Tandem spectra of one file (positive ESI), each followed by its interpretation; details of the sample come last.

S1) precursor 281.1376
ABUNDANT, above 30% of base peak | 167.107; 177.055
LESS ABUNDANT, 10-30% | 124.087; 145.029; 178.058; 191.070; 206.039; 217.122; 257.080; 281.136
Best ion formula, uncertain: C15H21O5+. It comes off at 2.5 min.
Peak assignments: m/z 281.136 C15H21O5+ (precursor); m/z 217.122 C14H17O2+ loss of CH2O2 + H2O; m/z 191.070 C11H11O3+ loss of C4H10O2; m/z 177.055 C10H9O3+; m/z 167.107 C10H15O2+; m/z 145.029 C9H5O2+

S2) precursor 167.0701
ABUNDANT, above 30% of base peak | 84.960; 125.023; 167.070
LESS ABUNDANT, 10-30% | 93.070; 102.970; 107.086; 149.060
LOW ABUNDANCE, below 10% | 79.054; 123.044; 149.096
Best ion formula, uncertain: C9H11O3+. Possibly formed in the source. It comes off at 2.6 min.

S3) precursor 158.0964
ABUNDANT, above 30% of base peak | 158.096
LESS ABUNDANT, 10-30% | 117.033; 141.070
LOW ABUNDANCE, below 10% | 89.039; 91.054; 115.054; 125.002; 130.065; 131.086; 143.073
Likely formula C11H11N ([M+H]+, ion C11H12N+). It comes off at 2.6 min.
Peak assignments: m/z 158.096 C11H12N+ (precursor); m/z 143.073 C10H9N+•; m/z 141.070 C11H9+ loss of NH3; m/z 131.086 C10H11+ loss of HCN; m/z 130.065 C9H8N+ loss of C2H4; m/z 115.054 C9H7+ loss of C2H5N; m/z 91.054 C7H7+ loss of C4H5N; m/z 89.039 C7H5+ loss of C4H7N

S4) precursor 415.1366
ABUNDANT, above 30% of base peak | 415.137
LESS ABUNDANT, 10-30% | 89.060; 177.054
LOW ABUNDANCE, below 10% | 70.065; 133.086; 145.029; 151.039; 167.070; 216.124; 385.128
By mass alone: 133.086 C6H13O3+, 89.060 C4H9O2+, 70.065 C4H8N+. It comes off at 2.6 min.

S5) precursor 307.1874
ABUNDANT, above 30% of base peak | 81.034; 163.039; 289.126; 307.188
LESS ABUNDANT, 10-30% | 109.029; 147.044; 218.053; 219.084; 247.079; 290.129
The ion is C16H28NaO4+. This ion alone may not settle the call. It comes off at 2.7 min.

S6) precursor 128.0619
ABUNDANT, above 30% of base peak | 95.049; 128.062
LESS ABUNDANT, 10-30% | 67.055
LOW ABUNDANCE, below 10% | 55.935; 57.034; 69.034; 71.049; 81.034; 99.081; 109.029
By mass alone: 67.055 C5H7+. It comes off at 2.7 min.

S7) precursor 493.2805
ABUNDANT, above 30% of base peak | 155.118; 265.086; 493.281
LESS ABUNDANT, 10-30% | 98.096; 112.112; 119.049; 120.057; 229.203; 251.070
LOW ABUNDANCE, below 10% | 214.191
Tentatively O=C1C2c3cc(ccc3OC2c2ccc(O)cc2)C2CC(O)=NCCCN1CCCCNCCCN2 or a related isomer (C28H36N4O4, [M+H]+). Likely class: 2-arylbenzofuran flavonoids. It comes off at 2.7 min.
Structure candidates for C28H36N4O4 [M+H]+, most likely first: O=C1C2c3cc(ccc3OC2c2ccc(O)cc2)C2CC(O)=NCCCN1CCCCNCCCN2: 0.35; O=C1CC2NCCCNCCCCN(CCCN1)C(=O)C=Cc1ccc(O)c(c1)Oc1ccc2cc1: 0.12; O=C1CC2NCCCNCCCCN(CCCN1)C(=O)C1c3c(cccc32)OC1c1ccc(O)cc1: 0.11; O=C1CC2NCCCCNCCCN(CCCN1)C(=O)C1c3cc2ccc3OC1c1ccc(O)cc1: 0.06; other: 0.36
Peak assignments: m/z 493.281 C28H37N4O4+ (precursor); m/z 265.086 C17H13O3+; m/z 251.070 C16H11O3+; m/z 229.203 C11H25N4O+; m/z 214.191 C11H24N3O+; m/z 155.118 C8H15N2O+; m/z 120.057 C8H8O+•; m/z 119.049 C8H7O+; m/z 112.112 C7H14N+; m/z 98.096 C6H12N+

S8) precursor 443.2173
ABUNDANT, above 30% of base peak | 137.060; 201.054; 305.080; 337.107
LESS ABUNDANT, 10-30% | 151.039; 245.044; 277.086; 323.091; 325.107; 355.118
Best ion formula, uncertain: C24H31N2O6+. Much of the strong signal is not assigned to this ion. It comes off at 3.0 min.

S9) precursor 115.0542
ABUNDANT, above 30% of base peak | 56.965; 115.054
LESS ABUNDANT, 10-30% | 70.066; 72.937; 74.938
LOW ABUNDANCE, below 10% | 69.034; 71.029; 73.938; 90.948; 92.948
No annotation. It comes off at 3.2 min.

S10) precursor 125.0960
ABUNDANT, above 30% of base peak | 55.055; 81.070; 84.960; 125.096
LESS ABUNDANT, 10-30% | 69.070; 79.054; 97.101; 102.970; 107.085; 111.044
The ion is C8H13O+. It comes off at 3.3 min.
Peak assignments: m/z 125.096 C8H13O+ (precursor); m/z 107.085 C8H11+ loss of H2O; m/z 97.101 C7H13+ loss of CO; m/z 81.070 C6H9+ loss of C2H4O; m/z 79.054 C6H7+ loss of C2H6O; m/z 69.070 C5H9+ loss of C3H4O; m/z 55.055 C4H7+ loss of C4H6O

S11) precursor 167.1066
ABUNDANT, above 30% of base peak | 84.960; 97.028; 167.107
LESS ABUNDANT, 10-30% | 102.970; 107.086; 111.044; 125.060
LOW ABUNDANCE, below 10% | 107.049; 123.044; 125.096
The ion is C10H15O2+. It comes off at 3.4 min.
Structure candidates for C10H14O2 [M+H]+, most likely first: 6-Pentyl-2H-pyran-2-one, CCCCCc1cccc(=O)o1: 0.13; other: 0.87
Peak assignments: m/z 167.107 C10H15O2+ (precursor); m/z 125.096 C8H13O+ loss of C2H2O; m/z 125.060 C7H9O2+ loss of C3H6; m/z 123.044 C7H7O2+ loss of C3H8; m/z 111.044 C6H7O2+ loss of C4H8; m/z 107.086 C8H11+ loss of C2H4O2; m/z 107.049 C7H7O+ loss of C3H8O; m/z 97.028 C5H5O2+ loss of C5H10

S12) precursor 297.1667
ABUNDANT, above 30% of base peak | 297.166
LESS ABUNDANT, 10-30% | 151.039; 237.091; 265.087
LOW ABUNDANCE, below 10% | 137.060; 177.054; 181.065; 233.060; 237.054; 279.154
Reads as inorganic or metal-containing ion. A better scan would help confirm this. It comes off at 3.4 min.

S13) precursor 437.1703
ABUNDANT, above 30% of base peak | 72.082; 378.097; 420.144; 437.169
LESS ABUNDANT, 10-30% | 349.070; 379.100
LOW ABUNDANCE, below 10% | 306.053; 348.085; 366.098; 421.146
Likely formula C24H24N2O6 ([M+H]+, ion C24H25N2O6+). It comes off at 3.5 min.
Peak assignments: m/z 437.169 C24H25N2O6+ (precursor); m/z 420.144 C24H22NO6+ loss of NH3; m/z 378.097 C21H16NO6+ loss of C3H9N; m/z 366.098 C20H16NO6+ loss of C4H9N; m/z 349.070 C20H13O6+ loss of C4H12N2

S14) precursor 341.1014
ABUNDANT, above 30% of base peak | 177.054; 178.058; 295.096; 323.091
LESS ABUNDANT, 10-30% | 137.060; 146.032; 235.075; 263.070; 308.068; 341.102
Likely formula C19H16O6 ([M+H]+, ion C19H17O6+). It comes off at 3.5 min.
Structure candidates for C19H16O6 [M+H]+, most likely first: COc1cc(-c2c(O)c(C=O)cc3ccc(O)c(OC)c23)ccc1O: 0.07; COc1cc(-c2cc3cc(C=CC(=O)O)cc(OC)c3o2)ccc1O: 0.05; COc1ccc(-c2cc3cc(C=CC(=O)O)cc(OC)c3o2)cc1O: 0.03; other: 0.85
Peak assignments: m/z 341.102 C19H17O6+ (precursor); m/z 323.091 C19H15O5+ loss of H2O; m/z 308.068 C18H12O5+•; m/z 295.096 C18H15O4+ loss of CH2O2; m/z 263.070 C17H11O3+ loss of C2H6O3; m/z 235.075 C16H11O2+; m/z 177.054 C10H9O3+; m/z 137.060 C8H9O2+

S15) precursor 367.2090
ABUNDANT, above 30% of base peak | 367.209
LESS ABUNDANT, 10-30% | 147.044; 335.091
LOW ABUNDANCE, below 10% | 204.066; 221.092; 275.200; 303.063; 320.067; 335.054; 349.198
Mass differences fit H2O to 349.198. It comes off at 3.5 min.

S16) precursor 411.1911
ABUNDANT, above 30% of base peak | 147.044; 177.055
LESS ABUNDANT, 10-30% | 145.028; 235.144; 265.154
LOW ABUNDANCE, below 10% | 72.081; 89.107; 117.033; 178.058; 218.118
Likely COc1cc(C=CC(=O)NCCCCNC(=O)C=Cc2ccc(O)cc2)ccc1O (C23H26N2O5, [M+H]+). Likely class: Cinnamic acids and derivatives. It comes off at 3.6 min.
Structure candidates for C23H26N2O5 [M+H]+, most likely first: COc1cc(C=CC(=O)NCCCCNC(=O)C=Cc2ccc(O)cc2)ccc1O: 0.73; Coumaroyl feruloylputrescine, COc1cc(C=CC(=O)N(CCCCN)C(=O)C=Cc2ccc(O)cc2)ccc1O: 0.04; other: 0.23
Peak assignments: m/z 265.154 C14H21N2O3+; m/z 235.144 C13H19N2O2+ (*NCCCCNC(=O)C=Cc1ccc(O)cc1); m/z 218.118 C13H16NO2+ (*CCCCNC(=O)C=Cc1ccc(O)cc1); m/z 177.055 C10H9O3+ feruloyl acylium; m/z 147.044 C9H7O2+ coumaroyl acylium; m/z 145.028 C9H5O2+; m/z 89.107 C4H13N2+; m/z 72.081 C4H10N+

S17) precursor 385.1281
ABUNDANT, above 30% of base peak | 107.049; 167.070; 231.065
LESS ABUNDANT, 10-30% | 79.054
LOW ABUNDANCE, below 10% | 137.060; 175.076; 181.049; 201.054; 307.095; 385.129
Likely formula C21H20O7 ([M+H]+, ion C21H21O7+). It comes off at 3.6 min.
Peak assignments: m/z 385.129 C21H21O7+ (precursor); m/z 231.065 C13H11O4+; m/z 201.054 C12H9O3+; m/z 181.049 C9H9O4+; m/z 175.076 C11H11O2+; m/z 167.070 C9H11O3+; m/z 137.060 C8H9O2+; m/z 107.049 C7H7O+; m/z 79.054 C6H7+

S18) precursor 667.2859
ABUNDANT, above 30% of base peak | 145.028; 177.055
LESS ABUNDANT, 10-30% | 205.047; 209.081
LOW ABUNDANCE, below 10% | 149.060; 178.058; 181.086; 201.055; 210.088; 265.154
Best ion formula, uncertain: C35H43N2O11+. It comes off at 3.7 min.
Peak assignments: m/z 265.154 C14H21N2O3+; m/z 209.081 C11H13O4+; m/z 201.055 C12H9O3+; m/z 181.086 C10H13O3+; m/z 177.055 C10H9O3+; m/z 149.060 C9H9O2+; m/z 145.028 C9H5O2+

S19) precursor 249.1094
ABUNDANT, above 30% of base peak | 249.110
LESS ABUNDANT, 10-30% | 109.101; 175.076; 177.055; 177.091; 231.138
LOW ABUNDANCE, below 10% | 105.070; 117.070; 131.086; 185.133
The ion is C12H18NaO4+. This ion alone may not settle the call. It comes off at 3.8 min.
Peak assignments: m/z 249.110 C12H18NaO4+ (precursor); m/z 177.091 C11H13O2+ loss of CH5NaO2; m/z 175.076 C11H11O2+ loss of CH7NaO2; m/z 131.086 C10H11+; m/z 117.070 C9H9+; m/z 109.101 C8H13+; m/z 105.070 C8H9+

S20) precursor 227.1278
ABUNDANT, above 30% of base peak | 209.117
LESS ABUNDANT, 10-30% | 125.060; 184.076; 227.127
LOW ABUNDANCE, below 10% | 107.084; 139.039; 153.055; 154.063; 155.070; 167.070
The ion is C12H19O4+. A better scan would help confirm this. It comes off at 3.8 min.
Peak assignments: m/z 227.127 C12H19O4+ (precursor); m/z 209.117 C12H17O3+ loss of H2O; m/z 167.070 C9H11O3+ loss of C3H8O; m/z 155.070 C8H11O3+ loss of C4H8O; m/z 153.055 C8H9O3+ loss of C4H10O; m/z 139.039 C7H7O3+ loss of C5H12O; m/z 125.060 C7H9O2+

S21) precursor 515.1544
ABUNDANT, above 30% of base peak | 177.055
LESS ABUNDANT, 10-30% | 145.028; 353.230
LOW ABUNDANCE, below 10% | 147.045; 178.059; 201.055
Best ion formula, uncertain: C26H27O11+. It comes off at 3.9 min.
Structure candidates for C26H28O12 [M+H-H2O]+, most likely first: COc1cc(C=CC(=O)OC2C(O)C(O)C(O)C(OC(=O)C=Cc3ccc(O)c(OC)c3)C2O)ccc1O: 0.09; COc1cc(C=CC(=O)OC2C(O)C(O)C(OC(=O)C=Cc3ccc(O)c(OC)c3)C(O)C2O)ccc1O: 0.06; other: 0.85
Peak assignments: m/z 201.055 C12H9O3+; m/z 177.055 C10H9O3+; m/z 147.045 C9H7O2+; m/z 145.028 C9H5O2+

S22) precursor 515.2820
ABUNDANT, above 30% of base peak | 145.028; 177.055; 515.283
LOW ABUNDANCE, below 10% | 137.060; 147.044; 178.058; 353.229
Likely formula C24H44O10 ([M+Na]+, ion C24H44NaO10+). It comes off at 4.0 min.
Peak assignments: m/z 515.283 C24H44NaO10+ (precursor); m/z 353.229 C18H34NaO5+; m/z 177.055 C10H9O3+; m/z 147.044 C9H7O2+; m/z 145.028 C9H5O2+; m/z 137.060 C8H9O2+

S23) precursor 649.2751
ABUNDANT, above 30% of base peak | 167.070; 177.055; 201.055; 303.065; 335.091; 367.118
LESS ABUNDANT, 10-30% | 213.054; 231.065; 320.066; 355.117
Likely formula C35H40N2O10 ([M+H]+, ion C35H41N2O10+). It comes off at 4.1 min.
Structure candidates for C35H40N2O10 [M+H]+, most likely first: COc1cc(C=CC(=O)NCCCCNC(=O)C=Cc2cc(OC)c3c(c2)C(CO)C(c2cc(OC)c(O)c(OC)c2)O3)ccc1O (in silico): 0.10; other: 0.90
Peak assignments: m/z 367.118 C21H19O6+; m/z 355.117 C20H19O6+; m/z 335.091 C20H15O5+; m/z 303.065 C19H11O4+; m/z 231.065 C13H11O4+; m/z 213.054 C13H9O3+; m/z 201.055 C12H9O3+; m/z 177.055 C10H9O3+; m/z 167.070 C9H11O3+

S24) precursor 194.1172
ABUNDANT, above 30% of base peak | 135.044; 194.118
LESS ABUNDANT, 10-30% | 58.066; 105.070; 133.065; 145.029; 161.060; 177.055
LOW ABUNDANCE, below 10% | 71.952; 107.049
Likely formula C11H15NO2 ([M+H]+, ion C11H16NO2+). It comes off at 4.3 min.
Peak assignments: m/z 194.118 C11H16NO2+ (precursor); m/z 135.044 C8H7O2+ loss of C3H9N; m/z 133.065 C9H9O+ loss of C2H7NO; m/z 107.049 C7H7O+ loss of C4H9NO; m/z 105.070 C8H9+ loss of C3H7NO2; m/z 58.066 C3H8N+

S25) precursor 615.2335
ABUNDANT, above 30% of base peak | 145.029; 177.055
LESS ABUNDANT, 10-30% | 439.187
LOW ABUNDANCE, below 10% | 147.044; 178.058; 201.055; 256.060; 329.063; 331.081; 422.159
Best ion formula, uncertain: C34H35N2O9+. It comes off at 4.3 min.
Peak assignments: m/z 439.187 C24H27N2O6+; m/z 422.159 C24H24NO6+; m/z 331.081 C17H15O7+; m/z 256.060 C14H10NO4+; m/z 201.055 C12H9O3+; m/z 177.055 C10H9O3+; m/z 145.029 C9H5O2+

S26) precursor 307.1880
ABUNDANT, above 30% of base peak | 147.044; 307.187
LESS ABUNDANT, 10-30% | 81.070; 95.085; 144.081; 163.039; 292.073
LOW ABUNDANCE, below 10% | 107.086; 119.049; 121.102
By mass alone: 144.081 C10H10N+, 121.102 C9H13+, 107.086 C8H11+, 95.085 C7H11+, 81.070 C6H9+. Tentative formulas, best first: C16H28NaO4+ (score 0.17, explains 77%). It comes off at 4.4 min.

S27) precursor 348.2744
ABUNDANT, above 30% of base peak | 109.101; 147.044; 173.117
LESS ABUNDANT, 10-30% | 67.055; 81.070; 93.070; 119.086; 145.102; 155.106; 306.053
Probably FA 18:1;O3, C18H34O5, as [M+NH4]+. It comes off at 4.4 min.
Peak assignments: m/z 173.117 C9H17O3+; m/z 155.106 C9H15O2+; m/z 119.086 C9H11+; m/z 109.101 C8H13+; m/z 93.070 C7H9+; m/z 81.070 C6H9+; m/z 67.055 C5H7+

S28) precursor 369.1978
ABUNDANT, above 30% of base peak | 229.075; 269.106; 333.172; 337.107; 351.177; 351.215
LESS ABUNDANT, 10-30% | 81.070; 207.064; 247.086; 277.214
By mass alone: 81.070 C6H9+. It comes off at 4.4 min.

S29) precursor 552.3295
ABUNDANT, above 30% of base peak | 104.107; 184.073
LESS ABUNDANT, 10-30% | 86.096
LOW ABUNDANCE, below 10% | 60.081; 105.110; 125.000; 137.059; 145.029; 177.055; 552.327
Tentatively the lipid LPC 18:2;O2 (C26H50NO9P, [M+H]+). It comes off at 4.5 min.
Peak assignments: m/z 552.327 C26H51NO9P+ (precursor); m/z 184.073 C5H15NO4P+; m/z 177.055 C10H9O3+; m/z 125.000 C2H6O4P+; m/z 104.107 C5H14NO+; m/z 86.096 C5H12N+; m/z 60.081 C3H10N+

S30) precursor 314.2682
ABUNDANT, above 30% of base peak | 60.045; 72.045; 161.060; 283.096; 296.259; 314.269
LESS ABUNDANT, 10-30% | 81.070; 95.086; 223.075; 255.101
Best ion formula, uncertain: C18H36NO3+. A better scan would help confirm this. It comes off at 4.6 min.
Peak assignments: m/z 314.269 C18H36NO3+ (precursor); m/z 296.259 C18H34NO2+ loss of H2O; m/z 95.086 C7H11+; m/z 81.070 C6H9+; m/z 72.045 C3H6NO+; m/z 60.045 C2H6NO+

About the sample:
Source given for the study: C57BL/6N
Acquired on: Q Exactive
Latitude and longitude as deposited: 42.06 N, 87.67 W
Method: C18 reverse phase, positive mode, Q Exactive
Extract: methanol-water (1:1)
Time: pre sleep deprivation
Material: rodent bedding
Study: ONR Primary - Stool
